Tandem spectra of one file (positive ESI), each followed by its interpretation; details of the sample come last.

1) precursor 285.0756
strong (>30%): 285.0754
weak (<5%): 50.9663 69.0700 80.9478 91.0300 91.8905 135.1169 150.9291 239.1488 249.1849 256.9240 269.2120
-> Ion formula probably C16H13O5+. RT = 4.6 min

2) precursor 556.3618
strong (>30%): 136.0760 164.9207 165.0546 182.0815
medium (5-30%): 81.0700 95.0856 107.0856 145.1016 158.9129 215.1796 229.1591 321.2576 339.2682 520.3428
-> [M+H]+ of C33H49NO6; probably Tyr-DCA, CC(CCC(=O)NC(Cc1ccc(O)cc1)C(=O)O)C1CCC2C3CCC4CC(O)CCC4(C)C3CC(O)C12C or a near isomer. Class: Steroids and steroid derivatives. RT = 4.6 min.
Assigned peaks: 520.3428: C33H46NO4+ | 339.2682: C24H35O+ | 321.2576: C24H33+ | 229.1591: C16H21O+ | 215.1796: C16H23+ | 182.0815: C9H12NO3+ | 165.0546: C9H9O3+ | 145.1016: C11H13+ | 136.0760: C8H10NO+ | 107.0856: C8H11+ | 95.0856: C7H11+ | 81.0700: C6H9+

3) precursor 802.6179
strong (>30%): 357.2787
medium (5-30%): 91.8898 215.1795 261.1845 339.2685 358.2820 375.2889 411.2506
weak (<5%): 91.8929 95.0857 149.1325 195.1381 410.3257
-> Ion formula probably C48H84NO8+. This ion alone may not settle the call. RT = 5.0 min.
Assigned peaks: 410.3257: C24H44NO4+ | 375.2889: C24H39O3+ | 357.2787: C24H37O2+ | 339.2685: C24H35O+ | 261.1845: C17H25O2+ | 215.1795: C16H23+ | 195.1381: C12H19O2+ | 149.1325: C11H17+ | 95.0857: C7H11+

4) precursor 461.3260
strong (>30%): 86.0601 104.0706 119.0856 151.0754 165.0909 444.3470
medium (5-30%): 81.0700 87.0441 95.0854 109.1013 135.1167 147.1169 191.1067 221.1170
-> Ion formula probably C28H45O5+. RT = 5.1 min.
Assigned peaks: 221.1170: C13H17O3+ | 191.1067: C12H15O2+ | 165.0909: C10H13O2+ | 151.0754: C9H11O2+ | 147.1169: C11H15+ | 135.1167: C10H15+ | 119.0856: C9H11+ | 109.1013: C8H13+ | 95.0854: C7H11+ | 87.0441: C4H7O2+ | 81.0700: C6H9+

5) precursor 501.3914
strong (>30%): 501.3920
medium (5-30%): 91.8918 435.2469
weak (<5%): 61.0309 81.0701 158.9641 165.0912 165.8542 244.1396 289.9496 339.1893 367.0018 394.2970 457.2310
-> By mass alone: 81.0701 C6H9+. RT = 6.0 min

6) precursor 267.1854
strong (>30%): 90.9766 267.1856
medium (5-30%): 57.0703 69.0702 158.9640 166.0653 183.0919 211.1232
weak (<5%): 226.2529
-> By mass alone: 69.0702 C5H9+, 57.0703 C4H9+. RT = 8.2 min

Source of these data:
Source: Homo sapiens
MS platform: Q Exactive
Preparation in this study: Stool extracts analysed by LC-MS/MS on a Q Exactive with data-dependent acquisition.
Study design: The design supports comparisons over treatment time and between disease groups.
This injection: clinical group: Crohn's disease; time: week 4; material: feces
Title: Untargeted Metabolomics Samples UCSD
Repository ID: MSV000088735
